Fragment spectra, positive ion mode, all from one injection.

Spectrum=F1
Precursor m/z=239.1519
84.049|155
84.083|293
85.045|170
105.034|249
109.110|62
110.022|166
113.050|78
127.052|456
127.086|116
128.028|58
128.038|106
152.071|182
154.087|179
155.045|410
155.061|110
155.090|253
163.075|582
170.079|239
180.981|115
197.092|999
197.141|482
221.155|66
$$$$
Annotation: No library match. No formula scored well. Precursor loses C2H2O to 197.141. Fragments with one fitting formula: 154.087 C8H12NO2+. tR 3.0 min.

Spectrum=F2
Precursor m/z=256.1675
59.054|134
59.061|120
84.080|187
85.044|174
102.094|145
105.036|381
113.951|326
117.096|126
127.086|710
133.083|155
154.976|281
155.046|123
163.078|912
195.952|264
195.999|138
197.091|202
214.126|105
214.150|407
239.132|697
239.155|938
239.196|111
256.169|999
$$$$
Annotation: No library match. No formula scored well. Fragments with one fitting formula: 84.080 C5H10N+, 59.061 C2H7N2+. tR 3.0 min.

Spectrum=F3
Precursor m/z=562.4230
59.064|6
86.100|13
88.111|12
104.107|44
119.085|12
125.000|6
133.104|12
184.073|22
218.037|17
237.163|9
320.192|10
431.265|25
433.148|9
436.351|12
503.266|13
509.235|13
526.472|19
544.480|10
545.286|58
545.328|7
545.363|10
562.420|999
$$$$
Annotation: Ion formula probably C30H61NO6P+. tR 3.1 min.

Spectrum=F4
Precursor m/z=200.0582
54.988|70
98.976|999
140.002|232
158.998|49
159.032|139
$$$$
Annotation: Reads as calcium adduct ion (CaC7H14NO3+). tR 3.5 min.

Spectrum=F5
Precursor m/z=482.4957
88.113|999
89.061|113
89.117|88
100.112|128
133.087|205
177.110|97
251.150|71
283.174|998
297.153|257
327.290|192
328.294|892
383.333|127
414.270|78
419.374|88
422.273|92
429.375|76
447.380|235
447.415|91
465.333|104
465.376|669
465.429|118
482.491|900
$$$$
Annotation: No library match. No formula scored well. Fragments with one fitting formula: 133.087 C6H13O3+, 100.112 C6H14N+. tR 3.8 min.

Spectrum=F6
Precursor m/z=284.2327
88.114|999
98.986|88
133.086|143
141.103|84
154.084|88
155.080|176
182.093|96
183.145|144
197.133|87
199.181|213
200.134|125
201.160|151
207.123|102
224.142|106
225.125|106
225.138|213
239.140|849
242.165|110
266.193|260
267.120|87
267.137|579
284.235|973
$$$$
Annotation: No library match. No formula scored well. tR 3.8 min.

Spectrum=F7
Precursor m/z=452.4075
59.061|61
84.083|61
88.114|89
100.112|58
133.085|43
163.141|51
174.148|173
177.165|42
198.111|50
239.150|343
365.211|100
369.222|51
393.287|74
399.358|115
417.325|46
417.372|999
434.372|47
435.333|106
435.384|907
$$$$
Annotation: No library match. No formula scored well. Precursor loses H2O + NH3 to 417.372. Fragments with one fitting formula: 100.112 C6H14N+, 59.061 C2H7N2+. tR 4.0 min.

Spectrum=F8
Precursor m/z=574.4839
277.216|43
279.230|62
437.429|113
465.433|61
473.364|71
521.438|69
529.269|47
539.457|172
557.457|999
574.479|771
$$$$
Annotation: Ion formula C36H64NO4+; adduct and structure open. This scan alone may not settle the call. tR 4.0 min.
Fragment ions: 574.479 precursor | 557.457 C36H61O4+ (NH3 lost) | 521.438 C36H57O2+ (2 H2O + NH3 lost) | 473.364 C30H49O4+ (C6H15N lost) | 277.216 C18H29O2+

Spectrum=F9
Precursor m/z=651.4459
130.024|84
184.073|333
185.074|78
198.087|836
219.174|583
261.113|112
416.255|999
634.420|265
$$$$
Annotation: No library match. Candidate ion formulas, none certain: C38H59N4O5+, score 0.14. Precursor loses NH3 to 634.420. tR 4.4 min.

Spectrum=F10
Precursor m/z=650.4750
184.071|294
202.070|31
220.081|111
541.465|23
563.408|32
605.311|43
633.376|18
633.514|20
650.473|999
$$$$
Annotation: Ion formula probably C34H69NO8P+. tR 4.5 min.

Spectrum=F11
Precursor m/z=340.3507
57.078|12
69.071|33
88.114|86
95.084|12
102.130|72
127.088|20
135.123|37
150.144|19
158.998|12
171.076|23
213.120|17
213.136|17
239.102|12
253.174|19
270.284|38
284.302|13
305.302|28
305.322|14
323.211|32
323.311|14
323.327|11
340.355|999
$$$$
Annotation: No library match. No formula scored well. tR 4.5 min.

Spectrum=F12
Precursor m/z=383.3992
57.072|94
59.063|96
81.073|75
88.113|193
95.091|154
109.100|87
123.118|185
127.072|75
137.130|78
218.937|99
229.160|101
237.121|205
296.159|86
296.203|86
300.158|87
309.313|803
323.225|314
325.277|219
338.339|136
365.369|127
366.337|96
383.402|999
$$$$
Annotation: Ion formula probably C24H51N2O+. This scan alone may not settle the call. tR 4.5 min.

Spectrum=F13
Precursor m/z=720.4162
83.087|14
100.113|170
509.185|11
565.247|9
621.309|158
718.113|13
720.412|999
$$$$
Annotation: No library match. Candidate ion formulas, none certain: C35H62NO14+, score 0.31. Fragments with one fitting formula: 100.113 C6H14N+. tR 4.7 min.

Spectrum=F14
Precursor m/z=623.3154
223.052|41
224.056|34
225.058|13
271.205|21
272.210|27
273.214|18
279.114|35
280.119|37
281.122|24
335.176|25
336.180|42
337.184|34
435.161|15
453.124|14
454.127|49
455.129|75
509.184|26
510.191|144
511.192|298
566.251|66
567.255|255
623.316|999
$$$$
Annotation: Ion formula probably C33H51O7P2+. What was isolated is the M+2 isotope of that ion. tR 4.7 min.

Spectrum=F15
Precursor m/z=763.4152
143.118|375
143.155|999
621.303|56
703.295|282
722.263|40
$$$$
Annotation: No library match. No formula scored well. Fragments with one fitting formula: 143.155 C8H19N2+, 143.118 C7H15N2O+. tR 4.7 min.

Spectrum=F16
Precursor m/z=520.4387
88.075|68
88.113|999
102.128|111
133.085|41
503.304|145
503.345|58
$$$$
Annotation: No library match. Candidate ion formulas, none certain: C29H62NO4S+, score 0.30. Fragments with one fitting formula: 102.128 C6H16N+, 88.113 C5H14N+, 88.075 C4H10NO+. tR 5.0 min.

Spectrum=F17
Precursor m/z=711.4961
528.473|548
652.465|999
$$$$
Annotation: Ion formula probably C42H67N2O7+. This ion alone may not settle the call. tR 5.4 min.

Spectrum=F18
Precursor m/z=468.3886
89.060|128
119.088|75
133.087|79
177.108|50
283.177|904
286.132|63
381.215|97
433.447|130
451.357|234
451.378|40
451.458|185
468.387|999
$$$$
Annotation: Ion formula probably C24H54NO7+. This spectrum alone may not be enough to confirm it. tR 5.4 min.
Fragment ions: 468.387 precursor | 283.177 C12H27O7+ (C12H27N lost)
Candidates for C24H50O7 [M+NH4]+, with the chance of each: CCCCCCCCCCOCC(C)OCC(C)OCCOCCOCCOCCO (in silico), p=0.11 | something else, p=0.89

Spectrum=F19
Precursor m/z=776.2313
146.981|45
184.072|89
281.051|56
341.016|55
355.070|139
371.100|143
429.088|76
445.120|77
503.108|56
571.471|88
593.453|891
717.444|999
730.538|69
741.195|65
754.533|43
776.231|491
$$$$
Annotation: Reads as siloxane background ion. This scan alone may not settle the call. tR 5.5 min.

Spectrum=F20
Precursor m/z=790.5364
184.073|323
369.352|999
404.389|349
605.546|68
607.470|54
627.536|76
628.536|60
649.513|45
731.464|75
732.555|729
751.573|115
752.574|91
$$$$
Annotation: Ion formula probably C43H78NNaO8P+. tR 5.9 min.
Fragment ions: 731.464 C40H69NaO8P+ (C3H9N lost) | 605.546 C37H74NaO4+ (C6H4NO4P lost) | 369.352 C27H45+

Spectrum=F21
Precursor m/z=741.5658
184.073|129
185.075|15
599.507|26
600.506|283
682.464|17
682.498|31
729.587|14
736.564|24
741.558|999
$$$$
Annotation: Ion formula probably C42H79NO7P+. What was isolated is the M+1 isotope of that ion. tR 6.0 min.

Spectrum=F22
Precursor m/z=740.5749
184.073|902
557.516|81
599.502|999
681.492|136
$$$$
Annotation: Ion formula probably C40H81N2NaO6P+. What was isolated is the M+1 isotope of that ion. tR 6.1 min.

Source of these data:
Organism or sample type: Homo sapiens
Sample: treatment: rest; method: reversed-phase LC-MS, positive mode, QTOF; clinical group: scleroderma with PAH; material: plasma
Study: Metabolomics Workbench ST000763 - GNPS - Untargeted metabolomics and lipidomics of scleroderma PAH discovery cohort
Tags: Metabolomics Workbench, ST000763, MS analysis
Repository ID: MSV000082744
